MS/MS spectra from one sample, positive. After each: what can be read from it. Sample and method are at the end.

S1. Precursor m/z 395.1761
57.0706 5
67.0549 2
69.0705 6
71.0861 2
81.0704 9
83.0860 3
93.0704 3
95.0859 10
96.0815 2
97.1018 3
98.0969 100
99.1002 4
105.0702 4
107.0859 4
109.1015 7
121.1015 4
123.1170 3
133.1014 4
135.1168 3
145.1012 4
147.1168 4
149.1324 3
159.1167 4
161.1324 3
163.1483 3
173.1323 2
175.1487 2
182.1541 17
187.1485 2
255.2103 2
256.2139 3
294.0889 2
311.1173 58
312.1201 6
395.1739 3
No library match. No confident formula. By mass alone: 109.1015 C8H13+, 98.0969 C6H12N+, 95.0859 C7H11+, 81.0704 C6H9+, 69.0705 C5H9+. RT = 8.1 min

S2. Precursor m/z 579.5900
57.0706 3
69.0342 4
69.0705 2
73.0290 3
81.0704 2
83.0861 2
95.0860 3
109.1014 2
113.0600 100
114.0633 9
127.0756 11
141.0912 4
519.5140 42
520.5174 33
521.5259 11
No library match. No confident formula. By mass alone: 127.0756 C7H11O2+, 113.0600 C6H9O2+. RT = 8.2 min

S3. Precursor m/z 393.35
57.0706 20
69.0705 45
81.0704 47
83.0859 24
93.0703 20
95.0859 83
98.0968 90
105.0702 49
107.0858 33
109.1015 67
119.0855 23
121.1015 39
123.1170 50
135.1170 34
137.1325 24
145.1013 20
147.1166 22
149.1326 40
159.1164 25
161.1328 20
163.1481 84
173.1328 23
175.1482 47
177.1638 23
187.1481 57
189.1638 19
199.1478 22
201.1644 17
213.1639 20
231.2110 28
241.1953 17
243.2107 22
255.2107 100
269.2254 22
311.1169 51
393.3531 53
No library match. No confident formula. By mass alone: 173.1328 C13H17+, 163.1481 C12H19+, 161.1328 C12H17+, 149.1326 C11H17+, 147.1166 C11H15+, 145.1013 C11H13+, 137.1325 C10H17+, 135.1170 C10H15+, 123.1170 C9H15+, 119.0855 C9H11+, 109.1015 C8H13+, 107.0858 C8H11+, 105.0702 C8H9+, 98.0968 C6H12N+, 95.0859 C7H11+, 93.0703 C7H9+, 83.0859 C6H11+, 81.0704 C6H9+, 69.0705 C5H9+. RT = 8.2 min

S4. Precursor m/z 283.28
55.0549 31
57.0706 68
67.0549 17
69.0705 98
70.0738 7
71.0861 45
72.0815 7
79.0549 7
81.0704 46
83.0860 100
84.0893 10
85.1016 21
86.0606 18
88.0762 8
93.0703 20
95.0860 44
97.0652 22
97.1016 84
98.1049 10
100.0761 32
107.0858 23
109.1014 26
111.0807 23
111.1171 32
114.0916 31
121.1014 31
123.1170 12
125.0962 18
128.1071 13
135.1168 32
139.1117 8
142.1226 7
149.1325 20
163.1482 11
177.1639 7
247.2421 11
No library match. No confident formula. By mass alone: 83.0860 C6H11+, 81.0704 C6H9+, 79.0549 C6H7+, 72.0815 C4H10N+, 71.0861 C5H11+, 69.0705 C5H9+. RT = 8.2 min

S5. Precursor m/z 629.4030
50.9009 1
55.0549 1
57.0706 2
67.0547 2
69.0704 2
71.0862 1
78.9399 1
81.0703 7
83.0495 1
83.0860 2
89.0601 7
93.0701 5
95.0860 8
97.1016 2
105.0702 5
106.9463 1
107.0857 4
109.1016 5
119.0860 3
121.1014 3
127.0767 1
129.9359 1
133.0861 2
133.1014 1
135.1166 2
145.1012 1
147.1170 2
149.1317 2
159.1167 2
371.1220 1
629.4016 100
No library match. No confident formula. By mass alone: 159.1167 C12H15+, 147.1170 C11H15+, 145.1012 C11H13+, 135.1166 C10H15+, 133.1014 C10H13+, 133.0861 C6H13O3+, 119.0860 C9H11+, 109.1016 C8H13+, 107.0857 C8H11+, 105.0702 C8H9+, 97.1016 C7H13+, 95.0860 C7H11+, 93.0701 C7H9+, 89.0601 C4H9O2+, 83.0860 C6H11+, 83.0495 C5H7O+, 81.0703 C6H9+, 71.0862 C5H11+, 69.0704 C5H9+, 67.0547 C5H7+, 55.0549 C4H7+. RT = 8.2 min

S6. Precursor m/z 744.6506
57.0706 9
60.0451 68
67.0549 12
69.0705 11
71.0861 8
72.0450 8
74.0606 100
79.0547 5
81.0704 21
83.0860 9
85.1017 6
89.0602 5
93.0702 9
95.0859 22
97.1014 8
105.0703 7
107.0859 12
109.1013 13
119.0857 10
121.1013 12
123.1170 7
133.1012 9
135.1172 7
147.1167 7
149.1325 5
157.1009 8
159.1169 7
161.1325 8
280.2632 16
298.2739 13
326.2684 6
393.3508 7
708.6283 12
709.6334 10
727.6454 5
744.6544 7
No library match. No confident formula. By mass alone: 161.1325 C12H17+, 159.1169 C12H15+, 157.1009 C12H13+, 149.1325 C11H17+, 147.1167 C11H15+, 135.1172 C10H15+, 133.1012 C10H13+, 123.1170 C9H15+, 119.0857 C9H11+, 109.1013 C8H13+, 107.0859 C8H11+, 105.0703 C8H9+, 97.1014 C7H13+, 95.0859 C7H11+, 93.0702 C7H9+, 89.0602 C4H9O2+, 85.1017 C6H13+, 83.0860 C6H11+, 81.0704 C6H9+, 79.0547 C6H7+, 74.0606 C3H8NO+, 72.0450 C3H6NO+, 71.0861 C5H11+, 69.0705 C5H9+, 67.0549 C5H7+. RT = 8.2 min

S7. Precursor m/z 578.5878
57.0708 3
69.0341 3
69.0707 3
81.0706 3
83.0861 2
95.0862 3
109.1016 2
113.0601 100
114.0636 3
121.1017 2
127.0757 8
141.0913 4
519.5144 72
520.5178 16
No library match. No confident formula. By mass alone: 127.0757 C7H11O2+, 113.0601 C6H9O2+. RT = 8.2 min

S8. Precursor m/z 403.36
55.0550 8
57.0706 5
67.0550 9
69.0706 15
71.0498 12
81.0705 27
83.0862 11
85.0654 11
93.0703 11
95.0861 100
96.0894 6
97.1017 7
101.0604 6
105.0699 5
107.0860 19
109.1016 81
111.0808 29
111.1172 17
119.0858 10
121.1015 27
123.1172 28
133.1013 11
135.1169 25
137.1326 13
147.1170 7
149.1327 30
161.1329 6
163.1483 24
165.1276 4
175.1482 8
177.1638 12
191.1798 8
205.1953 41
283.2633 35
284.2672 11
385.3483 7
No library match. No confident formula. By mass alone: 163.1483 C12H19+, 161.1329 C12H17+, 149.1327 C11H17+, 147.1170 C11H15+, 137.1326 C10H17+, 135.1169 C10H15+, 133.1013 C10H13+, 123.1172 C9H15+, 119.0858 C9H11+, 111.1172 C8H15+, 111.0808 C7H11O+, 109.1016 C8H13+, 107.0860 C8H11+, 105.0699 C8H9+, 97.1017 C7H13+, 95.0861 C7H11+, 93.0703 C7H9+, 85.0654 C5H9O+, 83.0862 C6H11+, 81.0705 C6H9+, 71.0498 C4H7O+. RT = 8.2 min

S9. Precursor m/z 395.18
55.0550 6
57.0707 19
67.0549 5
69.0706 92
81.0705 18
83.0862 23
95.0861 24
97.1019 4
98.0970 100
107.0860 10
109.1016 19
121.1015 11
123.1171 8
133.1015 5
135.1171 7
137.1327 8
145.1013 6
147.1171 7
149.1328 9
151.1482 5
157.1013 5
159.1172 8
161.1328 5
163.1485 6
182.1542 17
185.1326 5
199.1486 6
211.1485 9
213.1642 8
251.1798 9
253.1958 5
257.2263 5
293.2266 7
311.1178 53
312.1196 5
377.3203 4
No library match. No confident formula. By mass alone: 163.1485 C12H19+, 161.1328 C12H17+, 159.1172 C12H15+, 149.1328 C11H17+, 147.1171 C11H15+, 145.1013 C11H13+, 137.1327 C10H17+, 135.1171 C10H15+, 133.1015 C10H13+, 123.1171 C9H15+, 109.1016 C8H13+, 107.0860 C8H11+, 98.0970 C6H12N+, 95.0861 C7H11+, 83.0862 C6H11+, 81.0705 C6H9+. RT = 8.2 min

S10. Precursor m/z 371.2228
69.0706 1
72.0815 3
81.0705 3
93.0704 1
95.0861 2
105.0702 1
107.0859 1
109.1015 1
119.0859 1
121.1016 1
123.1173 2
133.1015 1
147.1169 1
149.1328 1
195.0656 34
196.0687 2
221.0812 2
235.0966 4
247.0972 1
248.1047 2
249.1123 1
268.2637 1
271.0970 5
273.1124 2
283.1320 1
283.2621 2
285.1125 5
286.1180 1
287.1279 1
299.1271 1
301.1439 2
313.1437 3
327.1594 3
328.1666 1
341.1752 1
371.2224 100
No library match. No confident formula. By mass alone: 123.1173 C9H15+, 95.0861 C7H11+, 81.0705 C6H9+. RT = 8.2 min

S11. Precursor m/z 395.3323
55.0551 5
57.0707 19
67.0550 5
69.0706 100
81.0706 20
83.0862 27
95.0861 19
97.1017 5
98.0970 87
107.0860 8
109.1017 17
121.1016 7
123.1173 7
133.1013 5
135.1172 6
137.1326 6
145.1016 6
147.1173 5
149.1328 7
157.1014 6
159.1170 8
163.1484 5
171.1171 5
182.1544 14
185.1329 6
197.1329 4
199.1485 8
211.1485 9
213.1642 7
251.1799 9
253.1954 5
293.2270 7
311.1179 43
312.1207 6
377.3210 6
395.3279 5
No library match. No confident formula. By mass alone: 159.1170 C12H15+, 157.1014 C12H13+, 149.1328 C11H17+, 147.1173 C11H15+, 145.1016 C11H13+, 137.1326 C10H17+, 135.1172 C10H15+, 123.1173 C9H15+, 109.1017 C8H13+, 107.0860 C8H11+, 98.0970 C6H12N+, 95.0861 C7H11+, 83.0862 C6H11+, 81.0706 C6H9+. RT = 8.2 min

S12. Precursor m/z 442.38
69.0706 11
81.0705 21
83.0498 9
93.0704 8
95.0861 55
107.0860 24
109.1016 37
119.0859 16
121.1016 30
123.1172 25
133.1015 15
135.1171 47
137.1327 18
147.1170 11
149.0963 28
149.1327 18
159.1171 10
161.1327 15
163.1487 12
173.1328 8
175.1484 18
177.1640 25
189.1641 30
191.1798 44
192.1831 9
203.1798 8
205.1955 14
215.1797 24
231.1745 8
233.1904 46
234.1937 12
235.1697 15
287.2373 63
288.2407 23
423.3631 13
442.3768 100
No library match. No confident formula. By mass alone: 173.1328 C13H17+, 163.1487 C12H19+, 161.1327 C12H17+, 159.1171 C12H15+, 149.1327 C11H17+, 149.0963 C10H13O+, 147.1170 C11H15+, 137.1327 C10H17+, 135.1171 C10H15+, 133.1015 C10H13+, 123.1172 C9H15+, 119.0859 C9H11+, 109.1016 C8H13+, 107.0860 C8H11+, 95.0861 C7H11+, 93.0704 C7H9+, 83.0498 C5H7O+, 81.0705 C6H9+, 69.0706 C5H9+. RT = 8.2 min

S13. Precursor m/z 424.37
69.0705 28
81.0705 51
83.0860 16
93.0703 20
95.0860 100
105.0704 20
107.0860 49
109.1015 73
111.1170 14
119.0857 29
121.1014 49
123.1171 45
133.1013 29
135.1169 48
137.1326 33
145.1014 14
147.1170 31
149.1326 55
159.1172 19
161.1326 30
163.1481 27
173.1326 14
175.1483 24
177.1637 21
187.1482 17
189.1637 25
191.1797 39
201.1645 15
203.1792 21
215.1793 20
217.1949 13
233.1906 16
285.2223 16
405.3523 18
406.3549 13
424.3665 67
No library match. No confident formula. By mass alone: 173.1326 C13H17+, 163.1481 C12H19+, 161.1326 C12H17+, 159.1172 C12H15+, 149.1326 C11H17+, 147.1170 C11H15+, 145.1014 C11H13+, 137.1326 C10H17+, 135.1169 C10H15+, 133.1013 C10H13+, 123.1171 C9H15+, 119.0857 C9H11+, 111.1170 C8H15+, 109.1015 C8H13+, 107.0860 C8H11+, 105.0704 C8H9+, 95.0860 C7H11+, 93.0703 C7H9+, 83.0860 C6H11+, 81.0705 C6H9+, 69.0705 C5H9+. RT = 8.2 min

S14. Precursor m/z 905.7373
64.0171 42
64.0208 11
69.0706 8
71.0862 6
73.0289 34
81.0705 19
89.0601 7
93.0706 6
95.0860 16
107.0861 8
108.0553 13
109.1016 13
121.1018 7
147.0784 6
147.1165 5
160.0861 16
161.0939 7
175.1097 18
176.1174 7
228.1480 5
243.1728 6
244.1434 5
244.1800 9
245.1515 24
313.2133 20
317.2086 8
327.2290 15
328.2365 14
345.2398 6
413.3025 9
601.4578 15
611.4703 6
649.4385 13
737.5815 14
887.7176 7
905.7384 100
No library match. No confident formula. By mass alone: 147.1165 C11H15+, 109.1016 C8H13+, 108.0553 C5H6N3+, 107.0861 C8H11+, 95.0860 C7H11+, 89.0601 C4H9O2+, 81.0705 C6H9+, 73.0289 C3H5O2+, 71.0862 C5H11+. RT = 8.2 min

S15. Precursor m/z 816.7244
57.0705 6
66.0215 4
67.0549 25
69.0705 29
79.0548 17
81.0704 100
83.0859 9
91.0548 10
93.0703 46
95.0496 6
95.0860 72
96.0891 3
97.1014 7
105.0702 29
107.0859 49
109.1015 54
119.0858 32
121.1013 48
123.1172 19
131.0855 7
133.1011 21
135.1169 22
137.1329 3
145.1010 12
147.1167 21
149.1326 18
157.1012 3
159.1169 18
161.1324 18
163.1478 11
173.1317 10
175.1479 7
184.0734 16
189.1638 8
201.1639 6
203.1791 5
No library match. No confident formula. By mass alone: 163.1478 C12H19+, 161.1324 C12H17+, 159.1169 C12H15+, 149.1326 C11H17+, 147.1167 C11H15+, 145.1010 C11H13+, 135.1169 C10H15+, 133.1011 C10H13+, 131.0855 C10H11+, 123.1172 C9H15+, 119.0858 C9H11+, 109.1015 C8H13+, 107.0859 C8H11+, 105.0702 C8H9+, 97.1014 C7H13+, 95.0860 C7H11+, 95.0496 C6H7O+, 93.0703 C7H9+, 91.0548 C7H7+, 83.0859 C6H11+, 81.0704 C6H9+, 79.0548 C6H7+, 69.0705 C5H9+, 67.0549 C5H7+, 57.0705 C4H9+. RT = 8.2 min

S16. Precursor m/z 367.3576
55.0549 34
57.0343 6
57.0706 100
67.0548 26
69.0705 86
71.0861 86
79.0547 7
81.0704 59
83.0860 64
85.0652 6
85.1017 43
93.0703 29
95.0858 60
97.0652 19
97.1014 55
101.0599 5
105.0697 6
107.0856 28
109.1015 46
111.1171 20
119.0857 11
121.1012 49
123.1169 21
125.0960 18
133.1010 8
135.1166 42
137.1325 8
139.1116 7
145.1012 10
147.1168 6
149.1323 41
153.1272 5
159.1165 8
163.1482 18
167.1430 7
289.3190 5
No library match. No confident formula. By mass alone: 167.1430 C11H19O+, 163.1482 C12H19+, 159.1165 C12H15+, 149.1323 C11H17+, 147.1168 C11H15+, 145.1012 C11H13+, 139.1116 C9H15O+, 137.1325 C10H17+, 135.1166 C10H15+, 133.1010 C10H13+, 125.0960 C8H13O+, 123.1169 C9H15+, 119.0857 C9H11+, 111.1171 C8H15+, 109.1015 C8H13+, 107.0856 C8H11+, 105.0697 C8H9+, 101.0599 C5H9O2+, 97.1014 C7H13+, 97.0652 C6H9O+, 95.0858 C7H11+, 93.0703 C7H9+, 85.1017 C6H13+, 85.0652 C5H9O+, 83.0860 C6H11+, 81.0704 C6H9+, 79.0547 C6H7+, 71.0861 C5H11+, 69.0705 C5H9+, 67.0548 C5H7+. RT = 8.3 min

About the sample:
Source: Euphorbiaceae
Acquired on: Q-Exactive Plus
Preparation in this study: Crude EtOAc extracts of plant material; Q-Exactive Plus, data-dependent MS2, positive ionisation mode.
Setting: New Caledonia
Extract: ethyl acetate
Material: plant crude extract
Method: Q-Exactive Plus, ddMS2, positive mode
Title: New Caledonian Euphorbiaceae part1
